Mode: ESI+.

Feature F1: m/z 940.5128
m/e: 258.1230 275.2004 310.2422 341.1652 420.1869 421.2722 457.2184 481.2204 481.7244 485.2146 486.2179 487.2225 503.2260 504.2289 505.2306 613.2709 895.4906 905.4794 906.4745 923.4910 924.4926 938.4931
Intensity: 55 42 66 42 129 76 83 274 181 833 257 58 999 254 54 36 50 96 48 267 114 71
ion: [C14H16N3O2+] [C18H27O2+] - - - - - - - - - - - - - - [C45H67N8O11+ (loss of CH3NO)] [C46H65N8O11+ (loss of H2O + NH3)] [C45H64N9O11+ (loss of CH6O)] [C46H67N8O12+ (loss of NH3)] - -
Interpretation: Tentative composition C46H70N9O12+. Another ion of the same compound would help confirm this. Observed at 3.8 min.

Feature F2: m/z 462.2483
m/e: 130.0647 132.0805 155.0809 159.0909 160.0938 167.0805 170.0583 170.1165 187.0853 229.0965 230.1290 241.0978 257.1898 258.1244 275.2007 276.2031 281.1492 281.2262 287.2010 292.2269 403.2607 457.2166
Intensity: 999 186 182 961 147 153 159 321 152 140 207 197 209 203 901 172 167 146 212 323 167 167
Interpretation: Low-mass fragments fit 132.0805 C9H10N+, 130.0647 C9H8N+. Commonly read as 130.0647 (indole methylene), though other structures fit. Observed at 3.9 min.

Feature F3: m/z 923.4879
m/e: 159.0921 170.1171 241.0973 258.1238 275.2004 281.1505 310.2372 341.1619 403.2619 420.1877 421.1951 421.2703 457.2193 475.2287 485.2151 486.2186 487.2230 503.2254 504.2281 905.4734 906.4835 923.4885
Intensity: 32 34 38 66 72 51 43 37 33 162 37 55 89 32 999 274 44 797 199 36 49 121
ion: - - - - [C18H27O2+] - [C18H32NO3+] - - - - - - - - - - - - - - [C46H67N8O12+ precursor]
Interpretation: [M+H]+ of C46H66N8O12; best candidate, uncertain: CC(O)CCCC=CC=CC(=O)CCCCCCCC(=O)NC(CCC(N)=O)C(=O)NC1C(O)=NCCC(O)=NC(Cc2c[nH]c3ccccc23)C(O)=NC(CO)C(O)=NCC(=O)OC1C. Likely class: Peptidomimetics. Observed at 3.9 min.
Candidates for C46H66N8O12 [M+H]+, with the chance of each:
- CC(O)CCCC=CC=CC(=O)CCCCCCCC(=O)NC(CCC(N)=O)C(=O)NC1C(O)=NCCC(O)=NC(Cc2c[nH]c3ccccc23)C(O)=NC(CO)C(O)=NCC(=O)OC1C: 64%
- not listed: 36%

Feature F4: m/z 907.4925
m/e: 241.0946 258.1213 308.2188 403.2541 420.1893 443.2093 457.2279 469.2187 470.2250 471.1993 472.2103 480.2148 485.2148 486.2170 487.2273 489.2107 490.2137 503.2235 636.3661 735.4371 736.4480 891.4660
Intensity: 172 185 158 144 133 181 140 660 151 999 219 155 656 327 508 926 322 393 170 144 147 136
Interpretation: Ion C46H67N8O11+, likely [M+H]+ of C46H66N8O11; structure open. Likely class: Peptidomimetics. Observed at 3.9 min.
Candidates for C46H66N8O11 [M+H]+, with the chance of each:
- Aselacin C, CCCCCC=CC=CC(=O)CCCCCCCC(=O)NC(CCC(N)=O)C(=O)NC1C(=O)NCCC(=O)NC(Cc2c[nH]c3ccccc23)C(=O)NC(CO)C(=O)NCC(=O)OC1C: 34%
- not listed: 66%

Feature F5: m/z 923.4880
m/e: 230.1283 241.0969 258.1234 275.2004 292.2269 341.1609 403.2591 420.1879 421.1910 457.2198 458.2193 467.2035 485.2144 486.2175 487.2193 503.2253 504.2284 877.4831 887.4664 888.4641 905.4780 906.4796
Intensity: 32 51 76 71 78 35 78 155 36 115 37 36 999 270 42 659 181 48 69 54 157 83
ion: - [C14H13N2O2+] [C14H16N3O2+] [C18H27O2+] [C18H30NO2+] - - - - - - - - - - - - [C45H65N8O10+ (loss of CH2O2)] [C46H63N8O10+ (loss of 2 H2O)] - [C46H65N8O11+ (loss of H2O)] -
Interpretation: [M+H]+ of C46H66N8O12; best candidate, uncertain: CC(O)CCCC=CC=CC(=O)CCCCCCCC(=O)NC(CCC(N)=O)C(=O)NC1C(O)=NCCC(O)=NC(Cc2c[nH]c3ccccc23)C(O)=NC(CO)C(O)=NCC(=O)OC1C. Likely class: Peptidomimetics. Observed at 4.0 min.
Candidates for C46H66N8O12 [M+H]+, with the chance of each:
- CC(O)CCCC=CC=CC(=O)CCCCCCCC(=O)NC(CCC(N)=O)C(=O)NC1C(O)=NCCC(O)=NC(Cc2c[nH]c3ccccc23)C(O)=NC(CO)C(O)=NCC(=O)OC1C: 63%
- not listed: 37%

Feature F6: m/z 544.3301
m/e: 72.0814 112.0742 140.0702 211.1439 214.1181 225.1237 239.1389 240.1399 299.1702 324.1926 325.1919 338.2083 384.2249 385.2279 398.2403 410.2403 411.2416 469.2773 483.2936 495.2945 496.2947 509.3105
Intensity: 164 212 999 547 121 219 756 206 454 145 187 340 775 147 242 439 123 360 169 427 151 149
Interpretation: Low-mass fragments fit 72.0814 C4H10N+. Observed at 4.0 min.

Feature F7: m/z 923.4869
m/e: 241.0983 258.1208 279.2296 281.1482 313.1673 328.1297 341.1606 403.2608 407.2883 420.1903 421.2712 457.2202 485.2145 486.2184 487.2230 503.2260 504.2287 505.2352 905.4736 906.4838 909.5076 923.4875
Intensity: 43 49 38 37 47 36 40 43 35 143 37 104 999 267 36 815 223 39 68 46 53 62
ion: - - - - [C22H21N2+] - - - - - - - - - - - - - [C46H65N8O11+ (loss of H2O)] - - [C46H67N8O12+ precursor]
Interpretation: [M+H]+ of C46H66N8O12; best candidate, uncertain: CC(O)CCCC=CC=CC(=O)CCCCCCCC(=O)NC(CCC(N)=O)C(=O)NC1C(O)=NCCC(O)=NC(Cc2c[nH]c3ccccc23)C(O)=NC(CO)C(O)=NCC(=O)OC1C. Likely class: Peptidomimetics. Observed at 4.0 min.
Candidates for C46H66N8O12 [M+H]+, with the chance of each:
- CC(O)CCCC=CC=CC(=O)CCCCCCCC(=O)NC(CCC(N)=O)C(=O)NC1C(O)=NCCC(O)=NC(Cc2c[nH]c3ccccc23)C(O)=NC(CO)C(O)=NCC(=O)OC1C: 64%
- not listed: 36%

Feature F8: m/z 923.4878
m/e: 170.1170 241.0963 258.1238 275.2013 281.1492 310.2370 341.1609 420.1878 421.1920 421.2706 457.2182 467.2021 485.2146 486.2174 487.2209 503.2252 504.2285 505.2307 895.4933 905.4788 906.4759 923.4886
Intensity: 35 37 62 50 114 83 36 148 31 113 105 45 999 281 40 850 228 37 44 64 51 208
ion: - - [C14H16N3O2+] [C18H27O2+] - [C18H32NO3+] - - - - - - - - - - - - [C45H67N8O11+ (loss of CO)] [C46H65N8O11+ (loss of H2O)] - [C46H67N8O12+ precursor]
Interpretation: [M+H]+ of C46H66N8O12; best candidate, uncertain: CC(O)CCCC=CC=CC(=O)CCCCCCCC(=O)NC(CCC(N)=O)C(=O)NC1C(O)=NCCC(O)=NC(Cc2c[nH]c3ccccc23)C(O)=NC(CO)C(O)=NCC(=O)OC1C. Likely class: Peptidomimetics. Observed at 4.1 min.
Candidates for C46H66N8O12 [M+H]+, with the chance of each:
- CC(O)CCCC=CC=CC(=O)CCCCCCCC(=O)NC(CCC(N)=O)C(=O)NC1C(O)=NCCC(O)=NC(Cc2c[nH]c3ccccc23)C(O)=NC(CO)C(O)=NCC(=O)OC1C: 64%
- not listed: 36%

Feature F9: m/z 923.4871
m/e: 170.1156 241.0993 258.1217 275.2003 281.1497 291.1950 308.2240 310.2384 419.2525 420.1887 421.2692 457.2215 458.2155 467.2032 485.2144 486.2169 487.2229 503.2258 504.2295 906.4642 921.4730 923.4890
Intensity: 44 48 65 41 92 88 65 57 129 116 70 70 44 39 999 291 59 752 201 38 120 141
ion: - - [C14H16N3O2+] [C18H27O2+] - [C18H27O3+] - - - - - - - - - - - - - - - [C46H67N8O12+ precursor]
Interpretation: [M+H]+ of C46H66N8O12; best candidate, uncertain: CC(O)CCCC=CC=CC(=O)CCCCCCCC(=O)NC(CCC(N)=O)C(=O)NC1C(O)=NCCC(O)=NC(Cc2c[nH]c3ccccc23)C(O)=NC(CO)C(O)=NCC(=O)OC1C. Likely class: Peptidomimetics. Observed at 4.1 min.
Candidates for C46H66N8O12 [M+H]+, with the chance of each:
- CC(O)CCCC=CC=CC(=O)CCCCCCCC(=O)NC(CCC(N)=O)C(=O)NC1C(O)=NCCC(O)=NC(Cc2c[nH]c3ccccc23)C(O)=NC(CO)C(O)=NCC(=O)OC1C: 63%
- not listed: 37%

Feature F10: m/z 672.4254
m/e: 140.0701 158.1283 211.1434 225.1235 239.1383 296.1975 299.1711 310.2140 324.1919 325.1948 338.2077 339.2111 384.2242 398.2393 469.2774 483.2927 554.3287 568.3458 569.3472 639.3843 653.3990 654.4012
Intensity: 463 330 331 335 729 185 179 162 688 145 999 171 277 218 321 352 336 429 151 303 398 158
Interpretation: Candidate ion formulas, none certain: C35H63NO9P+ (score 0.09, explains 97%). Observed at 4.2 min.

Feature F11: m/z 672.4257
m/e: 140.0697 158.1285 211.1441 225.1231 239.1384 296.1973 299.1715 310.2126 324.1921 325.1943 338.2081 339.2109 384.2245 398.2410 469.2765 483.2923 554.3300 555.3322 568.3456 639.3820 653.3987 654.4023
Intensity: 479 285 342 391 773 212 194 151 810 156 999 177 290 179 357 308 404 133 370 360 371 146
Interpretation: No confident match or formula. Observed at 4.3 min.

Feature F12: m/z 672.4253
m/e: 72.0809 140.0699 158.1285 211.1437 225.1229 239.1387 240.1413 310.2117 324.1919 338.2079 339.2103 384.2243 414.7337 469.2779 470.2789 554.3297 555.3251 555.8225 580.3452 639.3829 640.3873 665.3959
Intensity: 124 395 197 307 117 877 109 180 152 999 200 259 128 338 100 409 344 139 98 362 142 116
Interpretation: Low-mass fragments fit 72.0809 C4H10N+. Observed at 4.4 min.

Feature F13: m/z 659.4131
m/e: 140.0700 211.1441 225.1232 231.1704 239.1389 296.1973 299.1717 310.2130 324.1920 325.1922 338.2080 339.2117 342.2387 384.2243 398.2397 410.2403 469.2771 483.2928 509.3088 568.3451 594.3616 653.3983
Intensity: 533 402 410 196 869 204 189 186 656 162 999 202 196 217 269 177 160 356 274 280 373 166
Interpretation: Precursor loses C3H9NO2 to 568.3451. Observed at 4.5 min.

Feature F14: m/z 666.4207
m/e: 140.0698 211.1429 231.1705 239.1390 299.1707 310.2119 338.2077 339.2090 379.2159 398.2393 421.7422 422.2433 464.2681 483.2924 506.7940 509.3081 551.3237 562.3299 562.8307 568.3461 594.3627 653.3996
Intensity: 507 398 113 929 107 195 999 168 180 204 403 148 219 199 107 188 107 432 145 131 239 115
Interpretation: No confident match or formula. Observed at 4.6 min.

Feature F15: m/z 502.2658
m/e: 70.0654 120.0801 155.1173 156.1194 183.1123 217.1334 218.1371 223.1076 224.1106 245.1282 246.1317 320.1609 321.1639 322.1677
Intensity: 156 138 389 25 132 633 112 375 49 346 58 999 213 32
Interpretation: Low-mass fragments fit 120.0801 C8H10N+, 70.0654 C4H8N+. Commonly read as 70.0654 (proline immonium), though other structures fit. Observed at 5.1 min.

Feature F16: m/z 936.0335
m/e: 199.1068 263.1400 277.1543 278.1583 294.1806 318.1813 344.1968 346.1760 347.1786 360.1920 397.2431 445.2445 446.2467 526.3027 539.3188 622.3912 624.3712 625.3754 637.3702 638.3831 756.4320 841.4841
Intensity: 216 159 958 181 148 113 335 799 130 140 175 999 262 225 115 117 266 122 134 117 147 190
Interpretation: No confident match or formula. Observed at 5.6 min.

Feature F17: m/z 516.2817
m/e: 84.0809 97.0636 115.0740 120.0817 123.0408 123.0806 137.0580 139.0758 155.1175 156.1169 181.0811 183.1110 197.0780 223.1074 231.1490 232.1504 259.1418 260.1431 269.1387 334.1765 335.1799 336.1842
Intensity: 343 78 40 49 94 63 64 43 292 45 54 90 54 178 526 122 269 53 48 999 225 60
ion: [C5H10N+] [C6H9O+] - - - [C8H11O+] - [C8H11O2+] [C8H15N2O+] - [C5H13N2O5+] [C9H15N2O2+] - [C11H15N2O3+] [C14H19N2O+] - [C15H19N2O2+] - - - - -
Interpretation: Ion C26H38N5O6+, likely [M+H]+ of C26H37N5O6; structure open. Observed at 5.7 min.

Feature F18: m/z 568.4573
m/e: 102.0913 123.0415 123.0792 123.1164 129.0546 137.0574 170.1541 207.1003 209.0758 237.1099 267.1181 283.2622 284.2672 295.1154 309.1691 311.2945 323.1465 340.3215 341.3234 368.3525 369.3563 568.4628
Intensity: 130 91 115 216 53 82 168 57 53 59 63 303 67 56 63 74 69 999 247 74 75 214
ion: [C5H12NO+] - [C8H11O+] [C9H15+] [C6H9O3+] - [C10H20NO+] [C12H15O3+] - [C13H17O4+] - [C18H35O2+] - - [C17H25O5+] [C20H39O2+] - [C21H42NO2+] - [C23H46NO2+] - -
Interpretation: Ion C33H62NO6+, likely [M+H]+ of C33H61NO6; structure open. This scan alone may not settle the call. Observed at 5.7 min.
Candidates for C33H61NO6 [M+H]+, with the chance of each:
- CCCCCCCCCCCCCCCCCC(=O)OCCN1C(C)(C)CC(OC(=O)CCC(=O)O)CC1(C)C (in silico): 15%
- not listed: 85%

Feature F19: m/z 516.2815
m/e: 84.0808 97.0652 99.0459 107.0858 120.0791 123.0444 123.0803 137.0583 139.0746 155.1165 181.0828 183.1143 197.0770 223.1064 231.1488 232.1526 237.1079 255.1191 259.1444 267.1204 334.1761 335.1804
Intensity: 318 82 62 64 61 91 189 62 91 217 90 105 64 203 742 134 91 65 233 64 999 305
ion: [C5H10N+] [C6H9O+] - [C8H11+] [C8H10N+] - [C8H11O+] [C8H9O2+] [C8H11O2+] [C8H15N2O+] - - [C5H13N2O6+] [C11H15N2O3+] [C14H19N2O+] - [C8H17N2O6+] - [C15H19N2O2+] [C14H19O5+] - -
Interpretation: Ion C26H38N5O6+, likely [M+H]+ of C26H37N5O6; structure open. Observed at 5.7 min.

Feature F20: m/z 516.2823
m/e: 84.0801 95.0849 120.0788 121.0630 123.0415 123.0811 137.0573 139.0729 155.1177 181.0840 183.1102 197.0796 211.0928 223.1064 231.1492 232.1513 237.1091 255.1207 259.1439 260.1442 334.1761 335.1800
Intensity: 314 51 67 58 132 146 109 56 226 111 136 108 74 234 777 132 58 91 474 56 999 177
ion: [C5H10N+] [C7H11+] - - - [C8H11O+] - - [C8H15N2O+] - - [C10H13O4+] [C6H15N2O6+] [C11H15N2O3+] [C14H19N2O+] - - [C13H19O5+] [C15H19N2O2+] [C19H18N+] - -
Interpretation: Ion C26H38N5O6+, likely [M+H]+ of C26H37N5O6; structure open. Observed at 5.8 min.

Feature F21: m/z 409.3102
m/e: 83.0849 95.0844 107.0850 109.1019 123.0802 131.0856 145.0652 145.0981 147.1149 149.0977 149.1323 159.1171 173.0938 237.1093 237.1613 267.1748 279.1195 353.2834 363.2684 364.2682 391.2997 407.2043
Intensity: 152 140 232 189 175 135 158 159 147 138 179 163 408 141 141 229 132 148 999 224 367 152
ion: [C6H11+] [C7H11+] [C8H11+] [C8H13+] [C8H11O+] [C10H11+] [C10H9O+] - [C11H15+] - [C11H17+] [C12H15+] - - [C18H21+] [C19H23O+] - [C25H37O+ (loss of C3H4O)] [C26H35O+ (loss of C2H6O)] - [C28H39O+ (loss of H2O)] -
Interpretation: Tentative composition C28H41O2+. Observed at 5.9 min.

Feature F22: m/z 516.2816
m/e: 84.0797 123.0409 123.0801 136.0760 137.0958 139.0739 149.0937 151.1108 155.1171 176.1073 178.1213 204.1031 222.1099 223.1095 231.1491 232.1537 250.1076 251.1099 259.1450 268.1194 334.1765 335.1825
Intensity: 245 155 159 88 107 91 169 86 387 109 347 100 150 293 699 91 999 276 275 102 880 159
ion: [C5H10N+] - [C8H11O+] [C8H10NO+] [C9H13O+] [C8H11O2+] - [C10H15O+] [C8H15N2O+] [C11H14NO+] [C11H16NO+] - - - [C14H19N2O+] - - - - - - -
Interpretation: Ion C26H38N5O6+, likely [M+H]+ of C26H37N5O6; structure open. This scan alone may not settle the call. Observed at 5.9 min.

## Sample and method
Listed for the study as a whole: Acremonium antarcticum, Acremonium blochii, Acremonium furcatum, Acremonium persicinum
Mass spectrometer: impact HD
Preparation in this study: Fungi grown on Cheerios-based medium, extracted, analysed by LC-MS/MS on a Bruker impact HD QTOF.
Method: LC-MS/MS, Bruker impact HD
Medium: Cheerios-based medium
Project: Metabolomic fungi samples grown on a Cheerios-based medium
Tags: Metabolomic, fungi, Microbes, Cheerios
